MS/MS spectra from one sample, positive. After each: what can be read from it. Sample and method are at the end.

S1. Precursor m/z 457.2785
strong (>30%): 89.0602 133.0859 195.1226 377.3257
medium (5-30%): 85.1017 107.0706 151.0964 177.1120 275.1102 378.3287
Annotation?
Tentative formulas, best first: C24H41O8+ 0.52. If C24H41O8+: assigned ions: 195.1226 C8H19O5+, 177.1120 C8H17O4+, 151.0964 C6H15O4+, 107.0706 C4H11O3+, 89.0602 C4H9O2+, 85.1017 C6H13+. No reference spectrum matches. Elutes at 337 s.

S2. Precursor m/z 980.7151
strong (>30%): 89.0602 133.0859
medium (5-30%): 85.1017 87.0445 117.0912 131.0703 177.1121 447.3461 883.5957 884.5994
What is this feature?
Fragments with one fitting formula: 131.0703 C6H11O3+, 117.0912 C6H13O2+, 89.0602 C4H9O2+, 87.0445 C4H7O2+, 85.1017 C6H13+. Commonly read as 89.0602 (polyethylene glycol unit), though other structures fit. No confident formula. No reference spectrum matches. Elutes at 342 s.

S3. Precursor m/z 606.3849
strong (>30%): 89.0602 [C4H9O2+] 133.0859 509.4041 [C27H57O8+]
medium (5-30%): 85.1017 [C6H13+] 87.0445 [C4H7O2+] 117.0911 [C6H13O2+] 177.1119 [C8H17O4+] 327.2007 [C14H31O8+] 510.4076 526.4306
Best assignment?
Ion C27H60NO11S+, likely [M+NH4]+ of C27H56O11S; structure open. Class: Organic sulfuric acids and derivatives. Estimated probability 0.90. Elutes at 344 s.
Structure candidates for C27H56O11S [M+NH4]+, most likely first: CCCCCCCCCCCCCOCCOCCOCCOCCOCCOCCOCCOS(=O)(=O)O 0.47 | none of these 0.53

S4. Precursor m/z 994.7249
strong (>30%): 89.0602 [C4H9O2+] 133.0859
medium (5-30%): 85.1017 [C6H13+] 87.0445 [C4H7O2+] 97.1016 [C7H13+] 117.0912 [C6H13O2+] 131.0703 [C6H11O3+] 177.1120 [C8H17O4+]
weak (<5%): 83.0860 [C6H11+] 101.0600 [C5H9O2+]
Best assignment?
Ion C49H104NO18+, likely [M+NH4]+ of C49H100O18; structure open. Estimated probability 0.82. Elutes at 349 s.
Structure candidates for C49H100O18 [M+NH4]+, most likely first: CCCCCCCCCCCCCCCOCCOCCOCCOCCOCCOCCOCCOCCOCCOCCOCCOCCOCCOCCOCCOCCOCCO 0.44 | none of these 0.56

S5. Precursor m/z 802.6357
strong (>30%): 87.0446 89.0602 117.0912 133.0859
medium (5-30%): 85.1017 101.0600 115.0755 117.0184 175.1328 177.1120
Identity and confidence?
Fragments with one fitting formula: 117.0912 C6H13O2+, 117.0184 C4H5O4+, 115.0755 C6H11O2+, 101.0600 C5H9O2+, 89.0602 C4H9O2+, 87.0446 C4H7O2+, 85.1017 C6H13+. Commonly read as 89.0602 (polyethylene glycol unit), though other structures fit. No confident formula. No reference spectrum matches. Elutes at 352 s.

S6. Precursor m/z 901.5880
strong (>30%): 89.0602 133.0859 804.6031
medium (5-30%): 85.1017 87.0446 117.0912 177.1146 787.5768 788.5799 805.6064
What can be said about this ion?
Fragments with one fitting formula: 117.0912 C6H13O2+, 89.0602 C4H9O2+, 87.0446 C4H7O2+, 85.1017 C6H13+. Commonly read as 89.0602 (polyethylene glycol unit), though other structures fit. No confident formula. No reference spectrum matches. Elutes at 362 s.

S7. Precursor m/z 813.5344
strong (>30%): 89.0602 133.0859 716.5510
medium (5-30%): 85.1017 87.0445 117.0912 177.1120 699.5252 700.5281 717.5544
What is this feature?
Fragments with one fitting formula: 117.0912 C6H13O2+, 89.0602 C4H9O2+, 87.0445 C4H7O2+, 85.1017 C6H13+. Commonly read as 89.0602 (polyethylene glycol unit), though other structures fit. No confident formula. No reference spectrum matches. Elutes at 364 s.

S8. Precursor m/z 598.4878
strong (>30%): 89.0602 133.0859
medium (5-30%): 85.1017 [C6H13+] 87.0445 [C4H7O2+] 90.0635 97.1015 [C7H13+] 117.0911 [C6H13O2+] 177.1119 299.2943 [C19H39O2+] 581.4610 [C31H65O9+]
Annotation?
Tentatively CCCCCCCCCCCCCCCOCCOCCOCCOCCOCCOCCOCCOCCO or a related isomer (C31H64O9, [M+NH4]+). Class: Organooxygen compounds. Estimated probability 0.68. Elutes at 377 s.
Structure candidates for C31H64O9 [M+NH4]+, most likely first: CCCCCCCCCCCCCCCOCCOCCOCCOCCOCCOCCOCCOCCO 0.68 | none of these 0.32

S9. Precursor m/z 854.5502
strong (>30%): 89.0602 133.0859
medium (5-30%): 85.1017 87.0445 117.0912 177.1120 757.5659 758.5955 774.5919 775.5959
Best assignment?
Fragments with one fitting formula: 117.0912 C6H13O2+, 89.0602 C4H9O2+, 87.0445 C4H7O2+, 85.1017 C6H13+. Commonly read as 89.0602 (polyethylene glycol unit), though other structures fit. No confident formula. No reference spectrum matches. Elutes at 379 s.

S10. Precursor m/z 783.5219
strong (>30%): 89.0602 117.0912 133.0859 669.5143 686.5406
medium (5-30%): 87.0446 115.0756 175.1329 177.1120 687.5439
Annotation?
Fragments with one fitting formula: 117.0912 C6H13O2+, 115.0756 C6H11O2+, 89.0602 C4H9O2+, 87.0446 C4H7O2+. Commonly read as 89.0602 (polyethylene glycol unit), though other structures fit. No confident formula. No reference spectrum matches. Elutes at 379 s.

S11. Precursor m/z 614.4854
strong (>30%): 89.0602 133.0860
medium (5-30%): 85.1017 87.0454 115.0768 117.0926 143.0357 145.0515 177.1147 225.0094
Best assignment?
Fragments with one fitting formula: 89.0602 C4H9O2+, 85.1017 C6H13+. Commonly read as 89.0602 (polyethylene glycol unit), though other structures fit. No confident formula. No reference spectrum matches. Elutes at 395 s.

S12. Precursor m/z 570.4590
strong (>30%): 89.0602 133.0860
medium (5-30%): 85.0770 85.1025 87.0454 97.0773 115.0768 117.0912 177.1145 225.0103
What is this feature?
Fragments with one fitting formula: 117.0912 C6H13O2+, 89.0602 C4H9O2+. Commonly read as 89.0602 (polyethylene glycol unit), though other structures fit. No confident formula. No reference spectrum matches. Elutes at 395 s.

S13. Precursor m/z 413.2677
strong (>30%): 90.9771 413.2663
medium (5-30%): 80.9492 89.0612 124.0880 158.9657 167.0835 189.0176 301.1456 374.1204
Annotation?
Tentative composition C24H38NaO4+. A better scan would help confirm this. Elutes at 468 s.

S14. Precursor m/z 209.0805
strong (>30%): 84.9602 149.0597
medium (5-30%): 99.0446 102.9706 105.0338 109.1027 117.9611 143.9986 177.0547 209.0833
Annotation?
Tentative composition C11H13O4+. This spectrum alone may not be enough to confirm it. Much of the strong signal is not assigned to this ion. Elutes at 476 s.

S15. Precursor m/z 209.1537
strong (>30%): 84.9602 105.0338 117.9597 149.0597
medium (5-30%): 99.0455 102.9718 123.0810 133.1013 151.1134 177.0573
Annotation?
Tentative composition C13H21O2+. Much of the strong signal is not assigned to this ion. Elutes at 477 s.

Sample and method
Species: Homo sapiens
MS platform: Q Exactive
Preparation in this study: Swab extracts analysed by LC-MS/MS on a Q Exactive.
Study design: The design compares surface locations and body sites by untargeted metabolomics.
Material: skin swab
Area: right
Study: MS Human habitat Group 3
Tags: Human Habitats, Environmental Chemistry, GNPS, MS 2016
MassIVE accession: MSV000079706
